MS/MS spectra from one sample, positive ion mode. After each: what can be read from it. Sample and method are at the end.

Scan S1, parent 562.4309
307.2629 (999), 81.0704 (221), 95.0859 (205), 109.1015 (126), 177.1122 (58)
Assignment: Tentatively CCCCCC=CCC=CCCCCCCCC(=O)OCCOCCOCCOCCOCCOCCO or a related isomer (C30H56O8, [M+NH4]+). Likely class: Fatty Acyls.
Annotated peaks: 81.0704 = C6H9+; 95.0859 = C7H11+; 109.1015 = C8H13+; 307.2629 = C20H35O2+
Structure candidates for C30H56O8 [M+NH4]+, most likely first: CCCCCC=CCC=CCCCCCCCC(=O)OCCOCCOCCOCCOCCOCCO (63%); other (37%)

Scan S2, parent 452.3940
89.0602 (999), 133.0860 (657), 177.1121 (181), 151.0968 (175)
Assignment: Tentatively CCCCCCCCCCCCCCOCCOCCOCCOCCOCCO or a related isomer (C24H50O6, [M+NH4]+).
Annotated peaks: 151.0968 = C6H15O4+
Structure candidates for C24H50O6 [M+NH4]+, most likely first: CCCCCCCCCCCCCCOCCOCCOCCOCCOCCO (38%); CCCCCCCOCCOCCOCCOCCOCCOCCCCCCC (4%); CCCCCCCCOCCOCCOCCOCCOCCOCCCCCC (3%); other (55%)

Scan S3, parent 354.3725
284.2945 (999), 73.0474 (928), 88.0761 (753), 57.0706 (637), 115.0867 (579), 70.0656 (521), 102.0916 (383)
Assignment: Ion formula probably C23H48NO+.
Annotated peaks: 57.0706 = C4H9+; 70.0656 = C4H8N+; 88.0761 = C4H10NO+; 102.0916 = C5H12NO+; 284.2945 = C18H38NO+ (C5H10 lost)
Structure candidates for C23H47NO [M+H]+, most likely first: N-(3-methylbutyl)octadecanamide, CCCCCCCCCCCCCCCCCC(=O)NCCC(C)C (17%); other (83%)
